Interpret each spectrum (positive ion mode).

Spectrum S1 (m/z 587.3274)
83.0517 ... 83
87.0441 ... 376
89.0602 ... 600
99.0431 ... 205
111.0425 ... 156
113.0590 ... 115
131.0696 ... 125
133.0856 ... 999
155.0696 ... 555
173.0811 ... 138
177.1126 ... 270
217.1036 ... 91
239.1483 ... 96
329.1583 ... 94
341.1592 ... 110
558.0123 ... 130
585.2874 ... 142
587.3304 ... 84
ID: Ion formula probably C26H51O14+. Eluted at 3.8 min.

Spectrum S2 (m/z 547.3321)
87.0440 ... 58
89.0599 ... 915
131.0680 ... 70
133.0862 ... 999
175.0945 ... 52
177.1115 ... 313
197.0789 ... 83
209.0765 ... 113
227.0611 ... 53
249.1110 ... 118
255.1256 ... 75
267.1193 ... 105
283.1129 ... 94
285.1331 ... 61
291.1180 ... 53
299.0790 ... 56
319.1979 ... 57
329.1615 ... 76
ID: Assigned ions: 177.1115 C8H17O4+, 133.0862 C6H13O3+, 89.0599 C4H9O2+. [M+H]+ of C24H50O13, probably dodecaethylene glycol, OCCOCCOCCOCCOCCOCCOCCOCCOCCOCCOCCOCCO. Class: Organooxygen compounds. Eluted at 3.8 min.
Candidates for C24H50O13 [M+H]+, with the chance of each: dodecaethylene glycol, OCCOCCOCCOCCOCCOCCOCCOCCOCCOCCOCCOCCO, p=0.80 | not listed, p=0.20

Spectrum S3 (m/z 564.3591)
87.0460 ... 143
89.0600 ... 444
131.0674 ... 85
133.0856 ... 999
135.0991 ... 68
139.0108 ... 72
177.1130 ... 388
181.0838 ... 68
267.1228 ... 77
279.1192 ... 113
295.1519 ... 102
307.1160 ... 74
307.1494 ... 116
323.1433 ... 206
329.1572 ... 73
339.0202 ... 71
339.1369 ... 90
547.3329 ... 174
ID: Mass differences fit NH3 to 547.3329. [M+NH4]+ of C24H50O13; best candidate, uncertain: dodecaethylene glycol, OCCOCCOCCOCCOCCOCCOCCOCCOCCOCCOCCOCCO. Class: Organooxygen compounds. This scan alone may not settle the call. Eluted at 3.8 min.
Candidates for C24H50O13 [M+NH4]+, with the chance of each: dodecaethylene glycol, OCCOCCOCCOCCOCCOCCOCCOCCOCCOCCOCCOCCO, p=0.65 | COC(COCCOCCOCCOCCOCCOCCOCCOCCOCCOCCO)OC, p=0.03 | not listed, p=0.32

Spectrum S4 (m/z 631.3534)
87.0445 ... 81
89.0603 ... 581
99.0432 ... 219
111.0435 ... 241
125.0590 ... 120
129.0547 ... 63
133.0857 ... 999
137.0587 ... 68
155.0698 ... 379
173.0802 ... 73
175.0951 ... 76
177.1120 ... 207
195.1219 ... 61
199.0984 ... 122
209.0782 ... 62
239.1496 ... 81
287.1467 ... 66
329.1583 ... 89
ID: Fragment formulas: 155.0698 C8H11O3+, 133.0857 C6H13O3+, 89.0603 C4H9O2+. C28H55O15+; most likely C28H54O15 as [M+H]+. No structure assigned. Eluted at 3.9 min.
Candidates for C28H54O15 [M+H]+, with the chance of each: OCCOCCOCCOCCOCCOCCOC1COC2C(OCCOCCOCCOCCOCCO)COC12 (in silico), p=0.05 | O=C(O)CCCCC(=O)OCCOCCOCCOCCOCCOCCOCCOCCOCCOCCOCCO, p=0.04 | O=C(CCCCC(=O)OCCOCCOCCOCCOCCOCCO)OCCOCCOCCOCCOCCO (in silico), p=0.03 | not listed, p=0.88

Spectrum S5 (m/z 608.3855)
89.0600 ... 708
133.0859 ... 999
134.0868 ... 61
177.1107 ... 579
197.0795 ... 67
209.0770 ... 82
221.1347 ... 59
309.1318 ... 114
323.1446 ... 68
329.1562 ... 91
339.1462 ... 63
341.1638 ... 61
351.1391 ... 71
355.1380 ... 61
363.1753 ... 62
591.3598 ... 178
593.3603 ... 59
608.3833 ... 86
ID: Mass differences fit NH3 to 591.3598. [M+NH4]+ of C26H54O14, probably HO-PEG13-OH, OCCOCCOCCOCCOCCOCCOCCOCCOCCOCCOCCOCCOCCO. This scan alone may not settle the call. Eluted at 3.9 min.
Candidates for C26H54O14 [M+NH4]+, with the chance of each: HO-PEG13-OH, OCCOCCOCCOCCOCCOCCOCCOCCOCCOCCOCCOCCOCCO, p=0.79 | not listed, p=0.21

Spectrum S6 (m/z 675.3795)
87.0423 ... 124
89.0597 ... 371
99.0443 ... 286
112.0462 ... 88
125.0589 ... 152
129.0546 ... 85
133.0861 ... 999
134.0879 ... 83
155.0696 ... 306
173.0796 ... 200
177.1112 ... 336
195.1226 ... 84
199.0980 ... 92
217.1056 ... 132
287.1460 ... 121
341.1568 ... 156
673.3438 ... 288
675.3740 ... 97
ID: Ion formula probably C30H59O16+. This scan alone may not settle the call. Eluted at 4.0 min.
Candidates for C30H58O16 [M+H]+, with the chance of each: O=C(O)CCCCC(=O)OCCOCCOCCOCCOCCOCCOCCOCCOCCOCCOCCOCCO, p=0.11 | COC(=O)CCOCCOCCOCCOCCOCCOCCOCCOCCOCCOCCOCCOCCC(=O)OC, p=0.03 | not listed, p=0.86

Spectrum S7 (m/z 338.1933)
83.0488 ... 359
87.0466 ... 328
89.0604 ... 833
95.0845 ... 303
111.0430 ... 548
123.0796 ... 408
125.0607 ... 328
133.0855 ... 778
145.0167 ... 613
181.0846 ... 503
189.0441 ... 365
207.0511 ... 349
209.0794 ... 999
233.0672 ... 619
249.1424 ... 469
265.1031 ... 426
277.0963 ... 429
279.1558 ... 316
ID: Small ions: 133.0855 C6H13O3+, 83.0488 C5H7O+. Possible markers: 133.0855 (polyethylene glycol unit). No formula scored well. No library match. Eluted at 4.0 min.

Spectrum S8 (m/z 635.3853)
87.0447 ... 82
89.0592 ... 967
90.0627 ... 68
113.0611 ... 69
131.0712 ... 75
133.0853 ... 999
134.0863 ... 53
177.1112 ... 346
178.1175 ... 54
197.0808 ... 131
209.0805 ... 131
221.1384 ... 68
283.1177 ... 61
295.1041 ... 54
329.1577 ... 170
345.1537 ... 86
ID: [M+H]+ of C28H58O15, probably HO-PEG14-OH, OCCOCCOCCOCCOCCOCCOCCOCCOCCOCCOCCOCCOCCOCCO. Eluted at 4.0 min.
Candidates for C28H58O15 [M+H]+, with the chance of each: HO-PEG14-OH, OCCOCCOCCOCCOCCOCCOCCOCCOCCOCCOCCOCCOCCOCCO, p=0.80 | not listed, p=0.20

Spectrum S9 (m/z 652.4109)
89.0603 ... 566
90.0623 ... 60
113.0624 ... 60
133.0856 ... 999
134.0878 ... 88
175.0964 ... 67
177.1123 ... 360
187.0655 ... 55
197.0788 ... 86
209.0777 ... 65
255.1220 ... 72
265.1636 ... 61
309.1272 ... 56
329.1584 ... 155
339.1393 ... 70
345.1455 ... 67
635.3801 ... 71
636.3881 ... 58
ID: [M+NH4]+ of C28H58O15, probably HO-PEG14-OH, OCCOCCOCCOCCOCCOCCOCCOCCOCCOCCOCCOCCOCCOCCO. Class: Organooxygen compounds. Eluted at 4.0 min.
Candidates for C28H58O15 [M+NH4]+, with the chance of each: HO-PEG14-OH, OCCOCCOCCOCCOCCOCCOCCOCCOCCOCCOCCOCCOCCOCCO, p=0.82 | not listed, p=0.18

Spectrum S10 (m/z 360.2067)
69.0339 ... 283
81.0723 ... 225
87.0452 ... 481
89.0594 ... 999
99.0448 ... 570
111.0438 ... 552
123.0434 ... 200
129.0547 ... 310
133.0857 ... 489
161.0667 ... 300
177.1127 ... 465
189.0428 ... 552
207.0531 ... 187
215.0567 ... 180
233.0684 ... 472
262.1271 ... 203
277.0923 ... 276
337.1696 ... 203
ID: Small ions: 133.0857 C6H13O3+, 129.0547 C6H9O3+, 111.0438 C6H7O2+, 89.0594 C4H9O2+, 69.0339 C4H5O+. Possible markers: 133.0857 (polyethylene glycol unit), 89.0594 (polyethylene glycol unit). No formula scored well. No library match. Eluted at 4.1 min.

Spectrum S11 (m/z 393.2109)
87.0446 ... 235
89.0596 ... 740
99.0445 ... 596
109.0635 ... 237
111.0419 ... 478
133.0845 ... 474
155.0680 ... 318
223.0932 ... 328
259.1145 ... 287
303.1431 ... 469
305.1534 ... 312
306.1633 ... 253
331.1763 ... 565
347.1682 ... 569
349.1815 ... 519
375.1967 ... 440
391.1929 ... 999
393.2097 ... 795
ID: Mass differences fit C2H6O to 347.1682. Ion formula probably C16H34NaO9+. Eluted at 4.1 min.

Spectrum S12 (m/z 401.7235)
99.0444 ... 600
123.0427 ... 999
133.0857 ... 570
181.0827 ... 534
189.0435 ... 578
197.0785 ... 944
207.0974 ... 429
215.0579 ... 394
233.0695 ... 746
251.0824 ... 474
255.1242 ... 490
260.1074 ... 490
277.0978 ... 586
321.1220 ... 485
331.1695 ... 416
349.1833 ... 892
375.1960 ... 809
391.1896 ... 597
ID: Small ions: 133.0857 C6H13O3+, 99.0444 C5H7O2+. Possible markers: 133.0857 (polyethylene glycol unit). No formula scored well. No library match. Eluted at 4.1 min.

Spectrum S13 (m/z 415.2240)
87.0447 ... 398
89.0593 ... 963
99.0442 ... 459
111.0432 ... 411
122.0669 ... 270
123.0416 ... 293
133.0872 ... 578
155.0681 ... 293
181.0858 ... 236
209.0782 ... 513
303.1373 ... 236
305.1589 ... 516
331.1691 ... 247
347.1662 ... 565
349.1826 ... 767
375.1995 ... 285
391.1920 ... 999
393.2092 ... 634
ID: Small ions: 99.0442 C5H7O2+, 89.0593 C4H9O2+. Possible markers: 89.0593 (polyethylene glycol unit). No formula scored well. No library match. Eluted at 4.2 min.

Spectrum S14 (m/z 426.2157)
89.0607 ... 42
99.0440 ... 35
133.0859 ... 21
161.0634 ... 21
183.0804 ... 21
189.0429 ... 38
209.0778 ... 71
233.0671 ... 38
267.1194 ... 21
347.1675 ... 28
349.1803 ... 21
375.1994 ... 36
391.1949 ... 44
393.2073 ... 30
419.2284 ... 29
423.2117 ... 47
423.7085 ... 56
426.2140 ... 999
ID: Small ions: 133.0859 C6H13O3+, 99.0440 C5H7O2+. Possible markers: 133.0859 (polyethylene glycol unit). No formula scored well. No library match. Eluted at 4.2 min.

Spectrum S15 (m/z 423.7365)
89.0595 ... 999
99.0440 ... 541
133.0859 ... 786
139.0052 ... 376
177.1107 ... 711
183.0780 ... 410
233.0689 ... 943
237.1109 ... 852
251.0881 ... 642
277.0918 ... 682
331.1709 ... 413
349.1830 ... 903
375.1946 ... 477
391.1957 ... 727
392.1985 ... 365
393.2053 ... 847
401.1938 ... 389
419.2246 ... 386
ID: Small ions: 133.0859 C6H13O3+, 99.0440 C5H7O2+, 89.0595 C4H9O2+. Possible markers: 133.0859 (polyethylene glycol unit), 89.0595 (polyethylene glycol unit). No formula scored well. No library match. Eluted at 4.2 min.

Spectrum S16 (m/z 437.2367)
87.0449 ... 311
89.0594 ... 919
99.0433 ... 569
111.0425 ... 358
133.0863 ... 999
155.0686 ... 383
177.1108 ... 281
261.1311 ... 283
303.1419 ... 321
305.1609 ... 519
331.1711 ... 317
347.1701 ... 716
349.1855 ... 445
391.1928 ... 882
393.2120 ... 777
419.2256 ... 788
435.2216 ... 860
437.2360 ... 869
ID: Mass differences fit H2O to 419.2256. Small ions: 133.0863 C6H13O3+, 89.0594 C4H9O2+. Possible markers: 133.0863 (polyethylene glycol unit), 89.0594 (polyethylene glycol unit). No formula scored well. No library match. Eluted at 4.2 min.

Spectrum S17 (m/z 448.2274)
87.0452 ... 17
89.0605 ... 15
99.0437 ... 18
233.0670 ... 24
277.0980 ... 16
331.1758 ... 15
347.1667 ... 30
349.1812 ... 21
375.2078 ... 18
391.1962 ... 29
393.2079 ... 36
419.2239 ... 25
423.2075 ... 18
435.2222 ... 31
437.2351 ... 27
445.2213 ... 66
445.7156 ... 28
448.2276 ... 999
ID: Small ions: 99.0437 C5H7O2+. No formula scored well. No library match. Eluted at 4.2 min.

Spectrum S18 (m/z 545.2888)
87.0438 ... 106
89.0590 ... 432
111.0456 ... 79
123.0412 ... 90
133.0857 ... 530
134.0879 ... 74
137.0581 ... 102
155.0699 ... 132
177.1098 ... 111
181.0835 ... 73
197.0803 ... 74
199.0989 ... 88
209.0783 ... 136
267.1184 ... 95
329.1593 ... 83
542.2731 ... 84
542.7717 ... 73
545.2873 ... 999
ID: Small ions: 155.0699 C8H11O3+, 133.0857 C6H13O3+, 87.0438 C4H7O2+. Possible markers: 133.0857 (polyethylene glycol unit). No formula scored well. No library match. Eluted at 4.3 min.

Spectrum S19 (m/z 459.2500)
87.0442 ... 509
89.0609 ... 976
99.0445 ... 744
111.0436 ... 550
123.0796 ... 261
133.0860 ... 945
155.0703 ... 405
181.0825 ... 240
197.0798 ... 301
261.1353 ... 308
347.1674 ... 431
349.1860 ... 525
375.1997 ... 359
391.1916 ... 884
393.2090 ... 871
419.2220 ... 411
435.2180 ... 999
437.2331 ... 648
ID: Ion formula probably C26H31N6O2+. This spectrum alone may not be enough to confirm it. Eluted at 4.3 min.

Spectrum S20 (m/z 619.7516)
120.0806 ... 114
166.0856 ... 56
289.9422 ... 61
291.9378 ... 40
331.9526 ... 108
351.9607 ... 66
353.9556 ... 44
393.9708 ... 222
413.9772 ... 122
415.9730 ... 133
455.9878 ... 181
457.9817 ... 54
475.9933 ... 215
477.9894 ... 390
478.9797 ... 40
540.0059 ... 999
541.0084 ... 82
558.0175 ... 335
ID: Likely inorganic or metal-containing ion. Eluted at 4.3 min.

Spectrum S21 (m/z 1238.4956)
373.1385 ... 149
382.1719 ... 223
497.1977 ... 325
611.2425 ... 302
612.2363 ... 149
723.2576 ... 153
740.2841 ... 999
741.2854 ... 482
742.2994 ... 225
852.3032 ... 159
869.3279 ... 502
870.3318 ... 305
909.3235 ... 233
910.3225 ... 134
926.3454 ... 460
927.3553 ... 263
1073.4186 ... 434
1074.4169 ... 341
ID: No formula scored well. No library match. Eluted at 4.3 min.

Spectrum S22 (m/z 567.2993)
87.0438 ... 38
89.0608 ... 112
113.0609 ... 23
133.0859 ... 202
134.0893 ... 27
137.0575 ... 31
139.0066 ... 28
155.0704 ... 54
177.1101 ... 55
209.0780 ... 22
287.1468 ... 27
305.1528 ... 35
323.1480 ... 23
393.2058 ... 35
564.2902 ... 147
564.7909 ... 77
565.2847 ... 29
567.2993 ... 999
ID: Ion formula probably C24H48NaO13+. Another ion of the same compound would help confirm this. Eluted at 4.3 min.

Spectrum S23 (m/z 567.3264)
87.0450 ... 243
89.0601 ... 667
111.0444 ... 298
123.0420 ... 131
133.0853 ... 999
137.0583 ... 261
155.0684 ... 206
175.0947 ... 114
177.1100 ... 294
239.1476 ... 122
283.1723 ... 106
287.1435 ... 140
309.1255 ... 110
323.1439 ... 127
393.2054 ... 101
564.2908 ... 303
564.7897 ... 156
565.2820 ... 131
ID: Small ions: 111.0444 C6H7O2+, 89.0601 C4H9O2+. Possible markers: 89.0601 (polyethylene glycol unit). No formula scored well. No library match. Eluted at 4.3 min.

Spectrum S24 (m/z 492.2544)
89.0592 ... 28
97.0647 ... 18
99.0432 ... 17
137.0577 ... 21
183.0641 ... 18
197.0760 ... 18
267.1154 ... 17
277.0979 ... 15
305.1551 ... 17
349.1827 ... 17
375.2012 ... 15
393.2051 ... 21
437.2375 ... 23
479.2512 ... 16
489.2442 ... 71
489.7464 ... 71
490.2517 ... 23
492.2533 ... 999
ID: Small ions: 97.0647 C6H9O+, 89.0592 C4H9O2+. Possible markers: 89.0592 (polyethylene glycol unit). No formula scored well. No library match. Eluted at 4.3 min.

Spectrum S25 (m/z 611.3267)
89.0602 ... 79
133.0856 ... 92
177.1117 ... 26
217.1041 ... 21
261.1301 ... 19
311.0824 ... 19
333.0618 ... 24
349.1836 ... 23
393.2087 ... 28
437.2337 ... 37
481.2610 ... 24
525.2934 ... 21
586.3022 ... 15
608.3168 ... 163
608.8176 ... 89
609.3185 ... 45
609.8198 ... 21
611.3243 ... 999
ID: Small ions: 133.0856 C6H13O3+, 89.0602 C4H9O2+. Possible markers: 133.0856 (polyethylene glycol unit), 89.0602 (polyethylene glycol unit). No formula scored well. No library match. Eluted at 4.4 min.

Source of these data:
Organism listed for the study: Homo sapiens
Mass spectrometer: maXis
This injection: extract: ethanol; method: C18 RP-UHPLC, positive polarity, Bruker maXis Impact
Dataset: CIAO C18-LC-MS/MS Positive Polarity
Keywords: fecal, plasma, food
